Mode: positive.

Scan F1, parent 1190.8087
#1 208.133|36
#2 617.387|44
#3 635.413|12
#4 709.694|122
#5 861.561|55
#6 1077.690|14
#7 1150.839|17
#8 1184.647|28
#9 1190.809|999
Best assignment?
Best ion formula, uncertain: C60H108N11O13+. It comes off at 8.3 min.
Fragment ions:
  1190.809 = C60H108N11O13+ precursor
  1077.690 = C53H93N10O13+
  208.133 = C12H18NO2+
Ranked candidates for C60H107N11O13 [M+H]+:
  CCC(=O)CC(O)CC(C)CC(NC(=O)C1CC(C)CN1C(=O)C=CC(C)CC)C(=O)NC(C(=O)NC(C)(C)C(=O)NC(CC(C)C)C(=O)NC(CC(C)C)C(=O)NC(C)(C)C(=O)NC(C)(C)C(=O)NCCC(=O)NC(C)CN)C(O)C(C)C: 23%
  CC=CCC(C)C(O)C1C(=O)NC(CC)C(=O)N(C)CC(=O)N(C)C(CC(C)C)C(=O)NC(CO)C(=O)N(C)C(CC(C)C)C(=O)NC(C)C(=O)NC(C)C(=O)N(C)C(CC(C)C)C(=O)N(C)C(CC(C)C)C(=O)N(C)C(C(C)C)C(=O)N1C: 9%
  CC=CCC(C)C(O)C1C(=O)NC(CC)C(=O)N(C)CC(=O)N(C)C(C(C)O)C(=O)NC(C(C)C)C(=O)N(C)C(CC(C)C)C(=O)NC(C)C(=O)NC(C)C(=O)N(C)C(CC(C)C)C(=O)N(C)C(CC(C)C)C(=O)N(C)C(C(C)C)C(=O)N1C: 7%
  CCC(=O)CC(O)CC(C)CC(NC(=O)C1CCCN1C(=O)C=CC(C)CC)C(=O)NC(C(=O)NC(C)(C)C(=O)NC(CC(C)C)C(=O)NC(CC(C)C)C(=O)NC(C)(C)C(=O)NC(C)(C)C(=O)NCCC(=O)NC(C)CNC)C(O)C(C)C: 6%
  CCC1NC(=O)C(C(O)C(C)CC=O)N(C)C(=O)C(C(C)C)N(C)C(=O)C(CC(C)C)N(C)C(=O)C(CC(C)C)N(C)C(=O)C(C)NC(=O)C(C)NC(=O)C(CC(C)C)N(C)C(=O)C(C(C)C)NC(=O)C(CC(C)C)N(C)C(=O)CN(C)C1=O: 5%
  not listed: 50%

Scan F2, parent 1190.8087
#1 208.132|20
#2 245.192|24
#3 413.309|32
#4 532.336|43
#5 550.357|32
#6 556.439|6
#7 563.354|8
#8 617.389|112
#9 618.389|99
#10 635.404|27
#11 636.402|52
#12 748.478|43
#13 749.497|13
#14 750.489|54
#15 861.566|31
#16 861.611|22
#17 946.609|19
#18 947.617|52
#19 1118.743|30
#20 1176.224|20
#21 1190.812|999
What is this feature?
Best ion formula, uncertain: C60H108N11O13+. It comes off at 8.3 min.

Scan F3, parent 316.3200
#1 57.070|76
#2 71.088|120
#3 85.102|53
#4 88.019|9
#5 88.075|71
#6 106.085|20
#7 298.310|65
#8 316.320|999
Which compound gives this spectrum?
Composition C19H42NO2+; not identified further. It comes off at 8.3 min.
Fragment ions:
  316.320 = C19H42NO2+ precursor
  298.310 = C19H40NO+
  88.075 = C4H10NO+
  85.102 = C6H13+
  57.070 = C4H9+
Ranked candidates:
  2-[2-hydroxyethyl(pentadecyl)amino]ethanol, CCCCCCCCCCCCCCCN(CCO)CCO as [M+H]+: 53%
  FA 19:0, CCCCCCCCCCCCCCCCCCC(=O)O as [M+NH4]+: 4%
  not listed: 43%

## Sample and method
Organisms in the study include: Tolypocladium inflatum, Tolypocladium geodes, Tolypocladium cylindrosporum, Tolypocladium tundrense
MS platform: 6545 Q-TOF LC/MS
Preparation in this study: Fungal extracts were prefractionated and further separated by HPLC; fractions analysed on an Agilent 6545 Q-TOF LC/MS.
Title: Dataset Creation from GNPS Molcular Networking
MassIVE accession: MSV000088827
